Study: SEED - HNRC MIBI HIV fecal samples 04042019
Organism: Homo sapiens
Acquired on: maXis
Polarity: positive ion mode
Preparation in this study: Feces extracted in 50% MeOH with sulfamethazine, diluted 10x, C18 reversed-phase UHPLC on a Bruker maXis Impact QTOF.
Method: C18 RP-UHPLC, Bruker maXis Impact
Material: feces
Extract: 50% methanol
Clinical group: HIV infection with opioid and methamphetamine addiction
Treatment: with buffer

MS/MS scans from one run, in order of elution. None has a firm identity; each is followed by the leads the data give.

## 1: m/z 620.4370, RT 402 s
(277.2172;1000) = C18H29O2+,
(133.0869;932) = C6H13O3+,
(233.1909;766) = C16H25O+,
(177.1133;417) = C8H17O4+,
(89.0612;415) = C4H9O2+,
(165.0921;394) = C10H13O2+,
(603.4088;365),
(540.0062;344),
(620.4369;267) = C32H62NO10+ (precursor),
(121.0653;244) = C8H9O+,
(278.2206;215),
(147.0814;179) = C10H11O+,
(321.2428;160) = C20H33O3+,
(209.1184;159) = C12H17O3+,
(491.2848;154),
(234.1947;146),
(477.9908;133),
(558.0157;116)
Which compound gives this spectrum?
Tentatively Igepal CA, CC(C)(C)CC(C)(C)c1ccc(OCCOCCOCCOCCOCCOCCOCCOCCOCCO)cc1 (C32H58O10, [M+NH4]+). Likely class: Benzene and substituted derivatives.
Structure candidates for C32H58O10 [M+NH4]+, most likely first: Igepal CA, CC(C)(C)CC(C)(C)c1ccc(OCCOCCOCCOCCOCCOCCOCCOCCOCCO)cc1 (56%); CCCCCCCCc1ccc(OCCOCCOCCOCCOCCOCCOCCOCCOCCO)cc1 (13%); something else (31%)

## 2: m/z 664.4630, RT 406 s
(133.0862;1000) = C6H13O3+,
(277.2161;1000) = C18H29O2+,
(89.0616;687) = C4H9O2+,
(233.1921;632) = C16H25O+,
(664.4637;439) = C34H66NO11+ (precursor),
(165.0906;409),
(278.2220;334),
(647.4371;328) = C34H63O11+ loss of NH3,
(177.1128;273) = C8H17O4+,
(209.1200;236) = C12H17O3+,
(149.0944;204),
(321.2419;200),
(121.0659;199) = C8H9O+,
(147.0820;199) = C10H11O+,
(259.2041;199),
(221.1412;174) = C10H21O5+,
(648.4400;154),
(87.0477;152)
Which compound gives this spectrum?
Tentatively Oxtoxynol-10, CC(C)(C)CC(C)(C)c1ccc(OCCOCCOCCOCCOCCOCCOCCOCCOCCOCCO)cc1 (C34H62O11, [M+NH4]+).
Structure candidates for C34H62O11 [M+NH4]+, most likely first: Oxtoxynol-10, CC(C)(C)CC(C)(C)c1ccc(OCCOCCOCCOCCOCCOCCOCCOCCOCCOCCO)cc1 (57%); CCCCCCCCc1ccc(OCCOCCOCCOCCOCCOCCOCCOCCOCCOCCO)cc1 (10%); CCCCCC(C)(C)c1ccc(OCCOCCOCCOCCOCCOCCOCCOCCOCCOCCO)cc1 (4%); something else (29%)

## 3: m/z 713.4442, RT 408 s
(713.4445;1000) = C36H66NaO12+ (precursor),
(683.3992;48) = C34H60NaO12+ loss of C2H6,
(89.0601;29) = C4H9O2+,
(683.7318;27),
(133.0875;23) = C6H13O3+,
(684.0719;21),
(684.3946;20),
(144.0789;18)
What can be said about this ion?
C36H66NaO12+; most likely C36H66O12 as [M+Na]+. No structure assigned. This ion alone may not settle the call.

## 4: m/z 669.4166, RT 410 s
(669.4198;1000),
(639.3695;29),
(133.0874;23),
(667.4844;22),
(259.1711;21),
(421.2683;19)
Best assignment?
Best ion formula, uncertain: C34H62NaO11+. This ion alone may not settle the call.

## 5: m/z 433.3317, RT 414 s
(273.2227;1000) = C19H29O+ loss of C8H16O3,
(255.2117;718) = C19H27+ loss of C8H18O4,
(161.1337;295) = C12H17+,
(256.2140;172),
(274.2247;158),
(415.3228;139) = C27H43O3+ loss of H2O,
(147.1176;136) = C11H15+,
(159.1174;87) = C12H15+,
(173.1342;65) = C13H17+,
(416.3235;65),
(433.3325;54) = C27H45O4+ (precursor),
(145.1030;45) = C11H13+,
(357.2802;44) = C24H37O2+ loss of C3H8O2,
(113.0600;42) = C6H9O2+,
(107.0872;38),
(121.1032;37),
(162.1382;36),
(135.1175;33)
What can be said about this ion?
[M+H]+ of C27H44O4; a weak lead is Barbourgenin, CC1C2C(CC3C4CCC5CC(O)CCC5(C)C4CCC32C)OC12CCC(CO)CO2 or something close to it.

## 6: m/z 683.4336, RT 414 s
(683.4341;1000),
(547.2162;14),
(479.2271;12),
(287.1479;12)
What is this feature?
Best ion formula, uncertain: C35H64NaO11+. This ion alone may not settle the call.

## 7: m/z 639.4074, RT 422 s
(639.4082;1000) = C33H60NaO10+ (precursor),
(357.2326;536) = C19H33O6+,
(339.2223;412),
(375.2412;199) = C19H35O7+,
(340.2257;117),
(321.2104;101) = C19H29O4+,
(358.2358;87),
(376.2454;35),
(322.2152;22),
(341.2248;17),
(344.2183;16),
(345.2363;15),
(359.2433;13)
What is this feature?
[M+Na]+ of C33H60O10; probably Nonoxynol-9, CCCCCCCCCc1ccc(OCCOCCOCCOCCOCCOCCOCCOCCOCCO)cc1 or a near isomer. This ion alone may not settle the call.

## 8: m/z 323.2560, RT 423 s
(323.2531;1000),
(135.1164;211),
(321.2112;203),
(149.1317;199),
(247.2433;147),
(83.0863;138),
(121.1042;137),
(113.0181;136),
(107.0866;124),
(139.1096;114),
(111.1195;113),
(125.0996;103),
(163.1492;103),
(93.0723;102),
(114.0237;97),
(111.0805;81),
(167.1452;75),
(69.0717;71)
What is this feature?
Low-mass fragments fit 107.0866 C8H11+, 83.0863 C6H11+, 69.0717 C5H9+. No formula scored well. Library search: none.

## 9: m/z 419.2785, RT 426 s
(137.0607;1000) = C8H9O2+,
(419.2779;715) = C23H40NaO5+ (precursor),
(339.2212;107) = C19H31O5+ loss of C4H9Na,
(138.0652;99),
(177.0899;87) = C9H14NaO2+,
(207.1000;73) = C10H16NaO3+,
(163.0758;64) = C10H11O2+,
(321.2134;60),
(95.0865;46) = C7H11+,
(109.0686;38),
(179.1119;35),
(357.2352;34),
(149.0972;32),
(165.0906;31),
(417.3366;31),
(191.1071;26),
(253.1943;26),
(293.1398;25)
Which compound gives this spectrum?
C23H40NaO5+; most likely C23H40O5 as [M+Na]+. No structure assigned. This ion alone may not settle the call.

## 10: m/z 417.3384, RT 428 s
(137.0611;1000) = C8H9O2+,
(339.2234;139),
(138.0650;137),
(165.0906;93),
(293.1354;90),
(109.1018;68) = C8H13+,
(207.1028;65) = C12H15O3+,
(191.1060;60),
(217.1225;60) = C14H17O2+,
(81.0712;53) = C6H9+,
(159.1205;53)
Annotation?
Best ion formula, uncertain: C27H45O3+.

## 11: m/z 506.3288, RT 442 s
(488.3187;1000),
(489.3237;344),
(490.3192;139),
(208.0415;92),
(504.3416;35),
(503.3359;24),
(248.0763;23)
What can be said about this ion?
Losses from the precursor: H2O to 488.3187. Ranked ion formulas (unconfirmed): C32H44NO4+, score 0.81; C25H49NO7P+, score 0.19. The first would be C32H43NO4 as [M+H]+. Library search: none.

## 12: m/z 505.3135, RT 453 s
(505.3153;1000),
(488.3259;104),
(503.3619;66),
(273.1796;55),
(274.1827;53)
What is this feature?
Best ion formula, uncertain: C27H46NaO7+. This ion alone may not settle the call.

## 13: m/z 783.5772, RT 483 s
(355.2642;1000) = C24H35O2+,
(356.2674;299),
(357.2790;204) = C24H37O2+,
(358.2830;56),
(373.2747;54) = C24H37O3+,
(711.5342;33),
(337.2553;30),
(319.2423;27),
(245.1552;23),
(729.5482;23),
(247.1701;23),
(730.5474;21)
What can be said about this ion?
[M+H]+ of C48H78O8; a weak lead is CC(CCC(=O)O)C1CCC2C3C(O)CC4CC(OC(=O)CCC(C)C5CCC6C7C(O)CC8CC(O)CCC8(C)C7CC(O)C56C)CCC4(C)C3CCC12C or something close to it.
Structure candidates for C48H78O8 [M+H]+, most likely first: CC(CCC(=O)O)C1CCC2C3C(O)CC4CC(OC(=O)CCC(C)C5CCC6C7C(O)CC8CC(O)CCC8(C)C7CC(O)C56C)CCC4(C)C3CCC12C (42%); CC(CCC(=O)OC1CCC2(C)C(C1)CC(O)C1C2CC(O)C2(C)C(C(C)CCC(=O)O)CCC12)C1CCC2C3CCC4CC(O)CCC4(C)C3CC(O)C12C (12%); CC(CCC(=O)OC1CCC2(C)C(C1)CC(O)C1C2CC(O)C2(C)C(C(C)CCC(=O)O)CCC12)C1CCC2C3C(O)CC4CC(O)CCC4(C)C3CCC12C (7%); something else (39%)

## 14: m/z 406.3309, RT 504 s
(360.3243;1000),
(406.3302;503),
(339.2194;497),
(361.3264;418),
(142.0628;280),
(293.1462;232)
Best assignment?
Best ion formula, uncertain: C25H44NO3+. This scan alone may not settle the call.

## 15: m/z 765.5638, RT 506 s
(357.2796;1000) = C24H37O2+,
(355.2641;463) = C24H35O2+,
(358.2832;227),
(729.5436;186),
(373.2736;130) = C24H37O3+,
(356.2672;116),
(309.2593;105) = C23H33+,
(730.5502;94),
(337.2539;89) = C24H33O+,
(339.2691;52) = C24H35O+,
(374.2778;39),
(338.2586;32),
(215.1814;31),
(247.1687;27),
(221.1548;23),
(731.5577;23),
(321.2581;22),
(261.1846;22)
What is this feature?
C48H77O7+; most likely C48H76O7 as [M+H]+. No structure assigned. Likely class: Steroids and steroid derivatives.
Structure candidates for C48H76O7 [M+H]+, most likely first: CC(CCC(=O)OC1CCC2(C)C(CCC3C2CC(O)C2(C)C(C(C)CCC(=O)O)CCC32)C1)C1CCC2C3CCC4CC(O)CCC4(C)C3CC(=O)C12C (15%); CC(CCC(=O)OC1CCC2(C)C(C1)CC(O)C1C2CCC2(C)C(C(C)CCC(=O)O)CCC12)C1CCC2C3C(=O)CC4CC(O)CCC4(C)C3CCC12C (8%); something else (77%)

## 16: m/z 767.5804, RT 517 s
(357.2790;1000) = C24H37O2+,
(358.2829;285),
(355.2631;200) = C24H35O2+,
(339.2662;127),
(373.2752;90) = C24H37O3+,
(309.2609;64) = C23H33+,
(195.1395;61) = C12H19O2+,
(235.1729;50) = C15H23O2+,
(261.1800;48),
(321.2584;45) = C24H33+,
(359.2901;43),
(163.1478;42),
(221.1546;42) = C14H21O2+,
(713.5436;42) = C44H73O7+ loss of C4H6,
(714.5532;41),
(275.2025;40),
(391.2872;39),
(189.1621;39)
Best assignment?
[M+H]+ of C48H78O7; a weak lead is CC(CCC(=O)OC1CCC2(C)C(CCC3C2CC(O)C2(C)C(C(C)CCC(=O)O)CCC32)C1)C1CCC2C3CCC4CC(O)CCC4(C)C3CC(O)C12C or something close to it. Likely class: Steroids and steroid derivatives.
Structure candidates for C48H78O7 [M+H]+, most likely first: CC(CCC(=O)OC1CCC2(C)C(C1)CC(O)C1C2CCC2(C)C(C(C)CCC(=O)O)CCC12)C1CCC2C3C(O)CC4CC(O)CCC4(C)C3CCC12C (12%); CC(CCC(=O)OC1CCC2(C)C(CCC3C2CC(O)C2(C)C(C(C)CCC(=O)O)CCC32)C1)C1CCC2C3CCC4CC(O)CCC4(C)C3CC(O)C12C (8%); CC(CCC(=O)O)C1CCC2C3C(O)CC4CC(OC(=O)CCC(C)C5CCC6C7CCC8CC(O)CCC8(C)C7CC(O)C56C)CCC4(C)C3CCC12C (3%); CC(CCC(=O)OC1CCC2(C)C(C1)CC(O)C1C2CCC2(C)C(C(C)CCC(=O)O)CCC12)C1CCC2C3CC(O)C4CC(O)CCC4(C)C3CCC12C (3%); CC(CCC(=O)OC1CC2CC(O)CCC2(C)C2CCC3(C)C(C(C)CCC(=O)O)CCC3C12)C1CCC2C3C(O)CC4CC(O)CCC4(C)C3CCC12C (3%); something else (71%)

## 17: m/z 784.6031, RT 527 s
(357.2802;1000) = C24H37O2+,
(358.2835;326),
(415.2820;137),
(397.2722;116),
(339.2691;96) = C24H35O+,
(359.2839;44),
(713.5480;37),
(714.5478;36),
(215.1798;32),
(375.2893;31),
(133.0867;31),
(221.1531;30),
(184.0770;22)
Identity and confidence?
[M+NH4]+ of C48H78O7; probably CC(CCC(=O)OC(=O)CCC(C)C1CCC2C3C(O)CC4CC(O)CCC4(C)C3CCC12C)C1CCC2C3C(O)CC4CC(O)CCC4(C)C3CCC12C or a near isomer. Likely class: Steroids and steroid derivatives.
Structure candidates for C48H78O7 [M+NH4]+, most likely first: CC(CCC(=O)OC1CCC2(C)C(C1)CC(O)C1C2CCC2(C)C(C(C)CCC(=O)O)CCC12)C1CCC2C3C(O)CC4CC(O)CCC4(C)C3CCC12C (18%); CC(CCC(=O)OC(=O)CCC(C)C1CCC2C3C(O)CC4CC(O)CCC4(C)C3CCC12C)C1CCC2C3C(O)CC4CC(O)CCC4(C)C3CCC12C (16%); CC(CCC(=O)O)C1CCC2C3C(O)CC4CC(OC(=O)CCC(C)C5CCC6C7CCC8CC(O)CCC8(C)C7CC(O)C56C)CCC4(C)C3CCC12C (16%); CC(CCC(=O)OC1CCC2(C)C(CCC3C2CC(O)C2(C)C(C(C)CCC(=O)O)CCC32)C1)C1CCC2C3C(O)CC4CC(O)CCC4(C)C3CCC12C (5%); CC(CCC(=O)OC1CC2CC(O)CCC2(C)C2CCC3(C)C(C(C)CCC(=O)O)CCC3C12)C1CCC2C3C(O)CC4CC(O)CCC4(C)C3CCC12C (4%); something else (41%)

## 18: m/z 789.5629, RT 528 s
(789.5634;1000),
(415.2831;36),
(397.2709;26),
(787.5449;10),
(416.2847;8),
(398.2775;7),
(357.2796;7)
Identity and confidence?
Best ion formula, uncertain: C48H78NaO7+. This scan alone may not settle the call.

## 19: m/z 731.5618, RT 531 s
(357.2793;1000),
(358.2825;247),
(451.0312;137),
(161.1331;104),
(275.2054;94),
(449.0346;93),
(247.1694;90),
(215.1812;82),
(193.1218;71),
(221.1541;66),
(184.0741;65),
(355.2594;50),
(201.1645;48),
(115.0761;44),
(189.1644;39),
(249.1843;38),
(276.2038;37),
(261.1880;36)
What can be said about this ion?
No formula scored well. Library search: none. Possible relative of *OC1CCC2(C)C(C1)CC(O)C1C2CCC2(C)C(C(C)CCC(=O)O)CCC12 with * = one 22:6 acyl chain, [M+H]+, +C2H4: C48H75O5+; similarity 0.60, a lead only.

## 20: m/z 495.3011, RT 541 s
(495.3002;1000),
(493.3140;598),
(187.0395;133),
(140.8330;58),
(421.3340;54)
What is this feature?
Best ion formula, uncertain: C33H39N2O2+. This scan alone may not settle the call.

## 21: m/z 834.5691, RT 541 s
(834.5703;1000) = C47H81NO9P+ (precursor),
(177.1124;20),
(715.4902;13) = C46H68O4P+ loss of CH13NO5,
(184.0725;12),
(191.1277;12) = C9H19O4+,
(832.5608;11),
(133.1025;11) = C10H13+,
(89.0615;10),
(133.0859;10),
(694.5098;10)
Which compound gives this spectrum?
A weak lead: PS O-41:7, C47H80NO9P, [M+H]+.

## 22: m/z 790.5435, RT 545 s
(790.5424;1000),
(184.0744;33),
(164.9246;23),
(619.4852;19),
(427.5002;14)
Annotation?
Best ion formula, uncertain: C45H77NO8P+.

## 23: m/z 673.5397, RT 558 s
(357.2793;1000) = C24H37O2+,
(358.2851;323),
(339.2642;118),
(311.2726;100),
(247.1714;94) = C16H23O2+,
(245.2270;69) = C18H29+,
(263.2377;66) = C18H31O+,
(261.1850;65) = C17H25O2+,
(215.1819;64) = C16H23+,
(670.4164;57),
(221.1514;56),
(201.1650;53) = C15H21+,
(147.1169;52) = C11H15+,
(189.1618;51),
(321.2550;51),
(340.2706;49),
(281.2514;47) = C18H33O2+,
(149.1340;46) = C11H17+
Annotation?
[M+H]+ of C42H72O6; probably CCCCCCCCC=CCCCCCCCC(=O)OC1CCC2(C)C(C1)CC(O)C1C2CC(O)C2(C)C(C(C)CCC(=O)O)CCC12 or a near isomer. Likely class: Steroids and steroid derivatives.

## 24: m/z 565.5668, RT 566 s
(310.3121;1000) = C20H40NO+,
(282.2799;997) = C18H36NO+,
(327.3375;298) = C20H43N2O+,
(299.3067;258) = C18H39N2O+,
(311.3135;254),
(283.2825;220),
(281.2964;184) = C18H37N2+,
(309.3297;179) = C20H41N2+,
(565.5668;91) = C36H73N2O2+ (precursor),
(284.2882;51),
(184.8875;40),
(300.3072;40),
(328.3373;34),
(80.9488;26),
(312.3167;25)
Annotation?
[M+H]+ of C36H72N2O2; probably N-[2-(hexadecanoylamino)ethyl]octadecanamide, CCCCCCCCCCCCCCCCCC(=O)NCCNC(=O)CCCCCCCCCCCCCCC or a near isomer.
Structure candidates for C36H72N2O2 [M+H]+, most likely first: N-[2-(hexadecanoylamino)ethyl]octadecanamide, CCCCCCCCCCCCCCCCCC(=O)NCCNC(=O)CCCCCCCCCCCCCCC (73%); something else (27%)

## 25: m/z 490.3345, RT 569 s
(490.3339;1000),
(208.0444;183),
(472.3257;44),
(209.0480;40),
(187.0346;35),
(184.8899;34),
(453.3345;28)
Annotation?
Losses from the precursor: H2O to 472.3257. Ranked ion formulas (unconfirmed): C23H49NNaO8+, score 0.13. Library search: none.
